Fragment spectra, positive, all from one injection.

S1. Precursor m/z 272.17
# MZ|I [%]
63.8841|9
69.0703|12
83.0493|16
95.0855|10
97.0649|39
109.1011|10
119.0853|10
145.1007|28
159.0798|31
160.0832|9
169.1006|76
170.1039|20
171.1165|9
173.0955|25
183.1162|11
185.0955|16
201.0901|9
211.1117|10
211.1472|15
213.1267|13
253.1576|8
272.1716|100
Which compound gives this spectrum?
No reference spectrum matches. No formula scored well. Low-mass fragments fit 83.0493 C5H7O+, 69.0703 C5H9+. It comes off at 276 s.

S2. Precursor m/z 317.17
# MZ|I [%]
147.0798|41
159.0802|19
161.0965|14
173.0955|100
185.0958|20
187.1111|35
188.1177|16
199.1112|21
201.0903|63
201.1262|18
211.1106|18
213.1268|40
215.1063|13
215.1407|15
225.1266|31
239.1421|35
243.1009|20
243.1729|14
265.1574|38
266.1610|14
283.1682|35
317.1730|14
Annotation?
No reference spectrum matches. No formula scored well. It comes off at 276 s.

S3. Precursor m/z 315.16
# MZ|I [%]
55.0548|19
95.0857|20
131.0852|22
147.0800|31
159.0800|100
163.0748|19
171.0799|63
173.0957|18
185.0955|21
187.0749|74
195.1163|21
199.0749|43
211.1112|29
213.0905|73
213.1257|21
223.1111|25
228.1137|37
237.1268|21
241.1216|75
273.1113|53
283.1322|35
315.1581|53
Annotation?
Probably not a sample metabolite as such: calcium adduct ion, CaC16H28O2Na+. It comes off at 277 s.

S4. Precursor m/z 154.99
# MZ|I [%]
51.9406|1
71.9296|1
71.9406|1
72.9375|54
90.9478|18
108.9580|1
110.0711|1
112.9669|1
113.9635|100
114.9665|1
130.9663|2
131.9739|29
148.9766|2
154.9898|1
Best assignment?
Likely inorganic or metal-containing ion. It comes off at 277 s.

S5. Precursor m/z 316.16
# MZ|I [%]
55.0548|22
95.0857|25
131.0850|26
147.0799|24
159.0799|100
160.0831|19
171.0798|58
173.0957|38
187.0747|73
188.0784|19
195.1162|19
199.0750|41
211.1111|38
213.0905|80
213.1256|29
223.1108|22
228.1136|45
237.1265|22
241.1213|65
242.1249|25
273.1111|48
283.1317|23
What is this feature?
Probably not a sample metabolite as such: calcium adduct ion, CaC12H28N4OS+. It comes off at 277 s.

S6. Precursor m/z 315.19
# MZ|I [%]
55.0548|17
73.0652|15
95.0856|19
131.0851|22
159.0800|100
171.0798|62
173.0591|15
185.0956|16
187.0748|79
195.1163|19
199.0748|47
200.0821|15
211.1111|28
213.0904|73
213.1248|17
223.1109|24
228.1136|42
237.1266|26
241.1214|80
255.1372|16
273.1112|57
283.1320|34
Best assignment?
Probably not a sample metabolite as such: calcium adduct ion, CaC15H33NOS+. It comes off at 278 s.

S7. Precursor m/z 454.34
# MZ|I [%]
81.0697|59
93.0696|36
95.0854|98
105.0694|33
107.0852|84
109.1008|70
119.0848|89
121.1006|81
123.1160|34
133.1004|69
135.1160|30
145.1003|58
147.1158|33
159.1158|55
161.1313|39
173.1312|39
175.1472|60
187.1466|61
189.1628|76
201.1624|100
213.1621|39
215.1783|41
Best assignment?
The ion is C30H45O3+. The selected precursor is its M+1 isotope peak. It comes off at 278 s.

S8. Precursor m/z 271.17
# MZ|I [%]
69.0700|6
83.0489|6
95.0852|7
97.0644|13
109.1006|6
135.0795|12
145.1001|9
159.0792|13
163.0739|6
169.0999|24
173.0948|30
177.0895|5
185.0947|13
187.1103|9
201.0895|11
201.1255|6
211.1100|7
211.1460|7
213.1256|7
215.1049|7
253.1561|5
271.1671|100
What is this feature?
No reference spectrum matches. No formula scored well. Low-mass fragments fit 97.0644 C6H9O+, 95.0852 C7H11+, 83.0489 C5H7O+, 69.0700 C5H9+. It comes off at 279 s.

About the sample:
Organism or sample type: Euphorbiaceae
Acquired on: Q-Exactive Plus
Preparation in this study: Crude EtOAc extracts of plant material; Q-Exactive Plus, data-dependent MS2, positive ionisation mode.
Setting: New Caledonia
Method: Q-Exactive Plus, ddMS2, positive mode
Material: plant crude extract
Extract: ethyl acetate
Title: New Caledonian Euphorbiaceae part1
Repository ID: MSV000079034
